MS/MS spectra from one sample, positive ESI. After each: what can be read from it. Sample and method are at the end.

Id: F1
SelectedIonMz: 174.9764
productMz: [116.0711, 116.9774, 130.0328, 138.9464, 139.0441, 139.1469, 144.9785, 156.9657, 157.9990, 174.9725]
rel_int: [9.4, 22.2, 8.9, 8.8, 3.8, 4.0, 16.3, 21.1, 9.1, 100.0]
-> Mass differences fit H2O to 156.9657. Formula: undetermined. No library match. Elutes at 1.2 min.

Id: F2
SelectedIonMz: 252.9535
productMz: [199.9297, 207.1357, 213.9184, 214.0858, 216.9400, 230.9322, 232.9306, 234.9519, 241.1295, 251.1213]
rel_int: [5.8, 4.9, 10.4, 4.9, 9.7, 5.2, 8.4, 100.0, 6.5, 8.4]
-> Reads as inorganic or metal-containing ion. Elutes at 1.3 min.

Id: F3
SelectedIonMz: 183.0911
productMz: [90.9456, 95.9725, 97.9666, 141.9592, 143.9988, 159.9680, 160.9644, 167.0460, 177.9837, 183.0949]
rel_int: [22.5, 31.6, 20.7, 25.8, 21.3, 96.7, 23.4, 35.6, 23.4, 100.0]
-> Reads as inorganic or metal-containing ion. This scan alone may not settle the call. Elutes at 1.3 min.

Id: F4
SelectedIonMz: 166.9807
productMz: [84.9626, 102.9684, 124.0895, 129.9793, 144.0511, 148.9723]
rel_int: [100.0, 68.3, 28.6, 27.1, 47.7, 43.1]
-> Reads as inorganic or metal-containing ion. This scan alone may not settle the call. Elutes at 1.4 min.

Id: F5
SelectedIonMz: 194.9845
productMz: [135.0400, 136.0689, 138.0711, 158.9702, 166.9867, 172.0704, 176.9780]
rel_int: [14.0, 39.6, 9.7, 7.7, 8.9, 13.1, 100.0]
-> Reads as inorganic or metal-containing ion. This scan alone may not settle the call. Elutes at 1.4 min.

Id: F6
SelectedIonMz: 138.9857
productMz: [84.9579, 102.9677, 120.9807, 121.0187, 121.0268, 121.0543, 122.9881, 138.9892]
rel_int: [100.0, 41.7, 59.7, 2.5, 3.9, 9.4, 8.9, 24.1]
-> Reads as inorganic or metal-containing ion. This scan alone may not settle the call. Elutes at 1.5 min.

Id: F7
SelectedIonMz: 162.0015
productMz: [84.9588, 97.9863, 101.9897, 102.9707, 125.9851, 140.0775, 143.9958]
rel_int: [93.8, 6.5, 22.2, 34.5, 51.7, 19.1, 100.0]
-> Reads as inorganic or metal-containing ion. Elutes at 1.8 min.

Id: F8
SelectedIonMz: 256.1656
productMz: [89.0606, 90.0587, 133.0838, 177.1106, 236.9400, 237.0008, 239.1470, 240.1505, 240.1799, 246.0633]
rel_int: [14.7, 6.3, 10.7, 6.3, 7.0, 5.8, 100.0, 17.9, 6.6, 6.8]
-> Tentative composition C12H22N3O3+. Another ion of the same compound would help confirm this. Much of the strong signal is not assigned to this ion. Elutes at 1.8 min.

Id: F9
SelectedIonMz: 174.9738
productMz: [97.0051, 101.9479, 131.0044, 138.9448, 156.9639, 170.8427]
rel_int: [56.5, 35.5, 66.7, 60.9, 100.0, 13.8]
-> Reads as inorganic or metal-containing ion. This scan alone may not settle the call. Elutes at 1.8 min.

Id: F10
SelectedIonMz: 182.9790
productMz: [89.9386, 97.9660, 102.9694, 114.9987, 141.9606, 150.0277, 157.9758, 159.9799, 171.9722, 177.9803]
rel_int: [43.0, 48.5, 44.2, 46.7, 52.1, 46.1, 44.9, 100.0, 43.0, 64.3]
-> Reads as inorganic or metal-containing ion. This scan alone may not settle the call. Elutes at 1.8 min.

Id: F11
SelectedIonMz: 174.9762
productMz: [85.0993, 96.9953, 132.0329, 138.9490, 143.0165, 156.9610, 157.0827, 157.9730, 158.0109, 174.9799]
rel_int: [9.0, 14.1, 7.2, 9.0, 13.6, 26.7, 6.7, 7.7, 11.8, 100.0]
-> Reads as inorganic or metal-containing ion. This scan alone may not settle the call. Elutes at 1.9 min.

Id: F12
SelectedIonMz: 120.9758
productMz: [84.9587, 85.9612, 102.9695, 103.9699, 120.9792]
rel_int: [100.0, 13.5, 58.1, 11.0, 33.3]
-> Reads as inorganic or metal-containing ion. Elutes at 1.9 min.

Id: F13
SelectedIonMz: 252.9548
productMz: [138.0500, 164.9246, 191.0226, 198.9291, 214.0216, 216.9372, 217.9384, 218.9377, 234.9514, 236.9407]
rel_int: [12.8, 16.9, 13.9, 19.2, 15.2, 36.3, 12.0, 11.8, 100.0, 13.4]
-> Reads as inorganic or metal-containing ion. This scan alone may not settle the call. Elutes at 1.9 min.

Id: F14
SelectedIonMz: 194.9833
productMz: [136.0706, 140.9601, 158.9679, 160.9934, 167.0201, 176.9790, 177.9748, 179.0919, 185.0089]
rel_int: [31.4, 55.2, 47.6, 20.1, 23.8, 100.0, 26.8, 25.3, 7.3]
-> Reads as inorganic or metal-containing ion. This scan alone may not settle the call. Elutes at 2.0 min.

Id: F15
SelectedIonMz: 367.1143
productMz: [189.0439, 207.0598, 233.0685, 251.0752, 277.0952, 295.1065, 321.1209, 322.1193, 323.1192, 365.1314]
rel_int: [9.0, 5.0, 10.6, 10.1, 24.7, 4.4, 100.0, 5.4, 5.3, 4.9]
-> Tentative formulas, best first: C17H23N2O3S2+, score 0.09. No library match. Elutes at 2.1 min.

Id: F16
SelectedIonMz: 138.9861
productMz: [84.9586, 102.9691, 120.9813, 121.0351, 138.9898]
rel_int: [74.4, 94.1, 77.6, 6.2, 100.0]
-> Reads as inorganic or metal-containing ion. This scan alone may not settle the call. Elutes at 2.2 min.

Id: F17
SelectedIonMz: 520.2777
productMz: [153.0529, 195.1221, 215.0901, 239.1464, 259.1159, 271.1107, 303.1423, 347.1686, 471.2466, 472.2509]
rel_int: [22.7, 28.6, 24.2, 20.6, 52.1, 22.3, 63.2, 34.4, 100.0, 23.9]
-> Tentative formulas, best first: C24H42NO11+, score 0.24. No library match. Elutes at 2.4 min.

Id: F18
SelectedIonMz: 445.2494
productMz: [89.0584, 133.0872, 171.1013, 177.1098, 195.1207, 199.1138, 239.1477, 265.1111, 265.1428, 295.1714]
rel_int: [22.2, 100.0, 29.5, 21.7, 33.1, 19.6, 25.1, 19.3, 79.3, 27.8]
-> By mass alone: 89.0584 C4H9O2+. Commonly read as 89.0584 (polyethylene glycol unit), though other structures fit. Formula: undetermined. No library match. Elutes at 2.5 min.

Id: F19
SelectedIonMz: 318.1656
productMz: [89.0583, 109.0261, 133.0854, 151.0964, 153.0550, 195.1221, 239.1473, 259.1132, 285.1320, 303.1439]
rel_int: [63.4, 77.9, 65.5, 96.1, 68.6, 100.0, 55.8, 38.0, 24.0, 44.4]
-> By mass alone: 89.0583 C4H9O2+. Commonly read as 89.0583 (polyethylene glycol unit), though other structures fit. Tentative formulas, best first: C13H24N3O6+, score 0.11. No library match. Elutes at 2.7 min.

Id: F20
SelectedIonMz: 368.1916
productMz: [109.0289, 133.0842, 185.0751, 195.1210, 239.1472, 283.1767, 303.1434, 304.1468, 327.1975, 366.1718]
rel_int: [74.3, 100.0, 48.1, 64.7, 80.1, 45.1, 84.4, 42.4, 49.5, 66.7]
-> Mass differences fit C5H7NO3 to 239.1472. Formula: undetermined. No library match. Elutes at 2.9 min.

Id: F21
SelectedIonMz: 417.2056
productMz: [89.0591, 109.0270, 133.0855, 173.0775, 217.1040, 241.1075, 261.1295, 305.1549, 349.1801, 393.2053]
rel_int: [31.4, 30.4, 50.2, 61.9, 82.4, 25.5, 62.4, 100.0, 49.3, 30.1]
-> By mass alone: 89.0591 C4H9O2+. Commonly read as 89.0591 (polyethylene glycol unit), though other structures fit. Formula: undetermined. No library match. Elutes at 3.0 min.

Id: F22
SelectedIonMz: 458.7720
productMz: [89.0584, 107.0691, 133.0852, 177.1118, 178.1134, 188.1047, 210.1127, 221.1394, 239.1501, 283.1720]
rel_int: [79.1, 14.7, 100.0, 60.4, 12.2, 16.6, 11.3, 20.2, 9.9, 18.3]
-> By mass alone: 107.0691 C4H11O3+, 89.0584 C4H9O2+. Commonly read as 89.0584 (polyethylene glycol unit), though other structures fit. Formula: undetermined. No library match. Elutes at 3.4 min.

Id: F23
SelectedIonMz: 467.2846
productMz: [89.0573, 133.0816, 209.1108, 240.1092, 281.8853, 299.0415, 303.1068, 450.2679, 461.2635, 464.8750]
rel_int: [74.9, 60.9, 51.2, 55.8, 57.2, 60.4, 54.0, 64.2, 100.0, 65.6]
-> Tentative composition C22H43O10+. This scan alone may not settle the call. Much of the strong signal is not assigned to this ion. Elutes at 3.4 min.

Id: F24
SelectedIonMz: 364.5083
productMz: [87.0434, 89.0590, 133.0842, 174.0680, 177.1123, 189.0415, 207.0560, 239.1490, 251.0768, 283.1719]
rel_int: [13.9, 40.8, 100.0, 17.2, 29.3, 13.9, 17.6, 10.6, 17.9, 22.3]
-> By mass alone: 89.0590 C4H9O2+, 87.0434 C4H7O2+. Commonly read as 89.0590 (polyethylene glycol unit), though other structures fit. Formula: undetermined. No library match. Elutes at 3.5 min.

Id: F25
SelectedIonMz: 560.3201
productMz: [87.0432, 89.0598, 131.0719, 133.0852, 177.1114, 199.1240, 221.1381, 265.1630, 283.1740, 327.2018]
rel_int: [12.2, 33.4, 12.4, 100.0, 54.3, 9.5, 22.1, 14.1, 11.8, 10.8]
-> By mass alone: 89.0598 C4H9O2+, 87.0432 C4H7O2+. Commonly read as 89.0598 (polyethylene glycol unit), though other structures fit. Formula: undetermined. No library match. Elutes at 3.6 min.

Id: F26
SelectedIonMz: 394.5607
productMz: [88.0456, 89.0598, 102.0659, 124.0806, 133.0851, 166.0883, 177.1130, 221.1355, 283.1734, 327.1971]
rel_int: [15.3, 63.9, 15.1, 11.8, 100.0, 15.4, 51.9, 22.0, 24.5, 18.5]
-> By mass alone: 89.0598 C4H9O2+. Commonly read as 89.0598 (polyethylene glycol unit), though other structures fit. Formula: undetermined. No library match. Elutes at 3.6 min.

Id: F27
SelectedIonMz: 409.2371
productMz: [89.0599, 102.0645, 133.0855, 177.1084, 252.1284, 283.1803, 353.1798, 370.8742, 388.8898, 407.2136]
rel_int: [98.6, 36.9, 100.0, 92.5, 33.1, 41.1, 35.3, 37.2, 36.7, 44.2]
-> By mass alone: 102.0645 C3H8N3O+, 89.0599 C4H9O2+. Commonly read as 89.0599 (polyethylene glycol unit), though other structures fit. Formula: undetermined. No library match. Elutes at 3.7 min.

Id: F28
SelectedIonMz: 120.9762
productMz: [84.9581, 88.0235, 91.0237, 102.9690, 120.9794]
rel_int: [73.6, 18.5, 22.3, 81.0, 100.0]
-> Reads as inorganic or metal-containing ion. Elutes at 3.9 min.

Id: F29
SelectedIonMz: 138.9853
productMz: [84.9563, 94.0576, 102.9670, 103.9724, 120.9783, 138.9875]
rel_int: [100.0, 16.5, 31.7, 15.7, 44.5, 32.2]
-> Reads as inorganic or metal-containing ion. This scan alone may not settle the call. Elutes at 4.0 min.

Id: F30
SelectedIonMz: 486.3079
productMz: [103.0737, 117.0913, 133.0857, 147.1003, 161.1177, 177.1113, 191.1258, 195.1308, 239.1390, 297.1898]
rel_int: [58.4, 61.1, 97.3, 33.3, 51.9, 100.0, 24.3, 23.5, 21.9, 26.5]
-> Formula: undetermined. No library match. Elutes at 4.7 min.

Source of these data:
Organism or sample type: Homo sapiens
MS platform: maXis
Preparation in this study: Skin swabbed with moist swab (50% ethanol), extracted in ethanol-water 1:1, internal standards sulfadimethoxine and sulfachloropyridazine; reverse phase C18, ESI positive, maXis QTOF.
Extract: ethanol-water 1:1
Clinical group: healthy
Method: C18 reverse phase, ESI positive, maXis
Material: facial skin swab
Data set: Shiseido skin samples
Keywords: skin, beauty products
Accession: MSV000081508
